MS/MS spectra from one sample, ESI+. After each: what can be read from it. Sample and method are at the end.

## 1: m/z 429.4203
81.071	33	C6H9+
84.081	7	C5H10N+
95.086	26	C7H11+
109.102	15	C8H13+
121.101	8	C9H13+
123.117	7	C9H15+
135.117	9	C10H15+
137.133	50	C10H17+
138.128	17	C9H16N+
140.143	16	C9H18N+
149.133	12	C11H17+
208.206	37	C14H26N+
276.269	100	C19H34N+
429.420	55	C29H53N2+ (precursor)
-> Tentatively CC(C)=CCNCCCCN(CC=C(C)C)CC1C(C)=CCC2C(C)(C)CCCC12C or a related isomer (C29H52N2, [M+H]+). Retention 8.5 min.
Structure candidates for C29H52N2 [M+H]+, most likely first: CC(C)=CCNCCCCN(CC=C(C)C)CC1C(C)=CCC2C(C)(C)CCCC12C 0.19 | CC(C)=CCCC(C)=CCCC(C)=CCNCCCCNCC=C(C)CCC=C(C)C (in silico) 0.10 | not listed 0.71

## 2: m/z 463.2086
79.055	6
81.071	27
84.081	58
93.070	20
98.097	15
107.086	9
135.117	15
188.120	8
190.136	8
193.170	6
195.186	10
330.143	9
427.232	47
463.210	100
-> Precursor loses HCl to 427.232. Small ions: 135.117 C10H15+, 107.086 C8H11+, 98.097 C6H12N+, 93.070 C7H9+, 84.081 C5H10N+, 81.071 C6H9+, 79.055 C6H7+. Formula: undetermined. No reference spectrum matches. Retention 8.5 min.

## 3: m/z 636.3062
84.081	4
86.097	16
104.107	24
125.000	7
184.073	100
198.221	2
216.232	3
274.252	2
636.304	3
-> Small ions: 104.107 C5H14NO+, 86.097 C5H12N+. Formula: undetermined. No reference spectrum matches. Retention 8.5 min.

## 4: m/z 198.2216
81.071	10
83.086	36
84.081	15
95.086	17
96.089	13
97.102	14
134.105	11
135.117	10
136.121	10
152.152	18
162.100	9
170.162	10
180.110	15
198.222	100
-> Likely formula C13H27N ([M+H]+, ion C13H28N+). Retention 8.5 min.

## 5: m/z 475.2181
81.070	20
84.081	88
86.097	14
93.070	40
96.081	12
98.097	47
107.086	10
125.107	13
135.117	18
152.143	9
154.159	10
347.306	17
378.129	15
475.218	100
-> Small ions: 135.117 C10H15+, 125.107 C7H13N2+, 107.086 C8H11+, 98.097 C6H12N+, 96.081 C6H10N+, 93.070 C7H9+, 86.097 C5H12N+, 84.081 C5H10N+, 81.070 C6H9+. Formula: undetermined. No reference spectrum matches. Retention 8.6 min.

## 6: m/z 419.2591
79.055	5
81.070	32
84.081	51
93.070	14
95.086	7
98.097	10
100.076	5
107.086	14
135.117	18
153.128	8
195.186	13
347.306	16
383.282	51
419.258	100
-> Precursor loses HCl to 383.282. Small ions: 153.128 C10H17O+, 135.117 C10H15+, 107.086 C8H11+, 100.076 C5H10NO+, 98.097 C6H12N+, 95.086 C7H11+, 93.070 C7H9+, 84.081 C5H10N+, 81.070 C6H9+, 79.055 C6H7+. Formula: undetermined. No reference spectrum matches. Retention 8.6 min.

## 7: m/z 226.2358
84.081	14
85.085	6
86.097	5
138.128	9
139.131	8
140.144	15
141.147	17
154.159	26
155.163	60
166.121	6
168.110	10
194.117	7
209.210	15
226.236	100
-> Composition C14H29N2+; not identified further. What was isolated is the M+1 isotope of that ion. Retention 8.5 min.

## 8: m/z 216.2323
83.086	15	C6H11+
97.102	10	C7H13+
111.117	3
198.222	100	C13H28N+ (loss of H2O)
216.232	8	C13H30NO+ (precursor)
-> Tentatively the lipid SPB 13:0;O (C13H29NO, [M+H]+). Retention 8.5 min.

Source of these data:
Source given for the study: environmental samples
Acquired on: Q Exactive
Preparation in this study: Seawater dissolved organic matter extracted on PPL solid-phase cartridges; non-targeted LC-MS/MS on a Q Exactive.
Extract: PPL solid-phase extraction
Material: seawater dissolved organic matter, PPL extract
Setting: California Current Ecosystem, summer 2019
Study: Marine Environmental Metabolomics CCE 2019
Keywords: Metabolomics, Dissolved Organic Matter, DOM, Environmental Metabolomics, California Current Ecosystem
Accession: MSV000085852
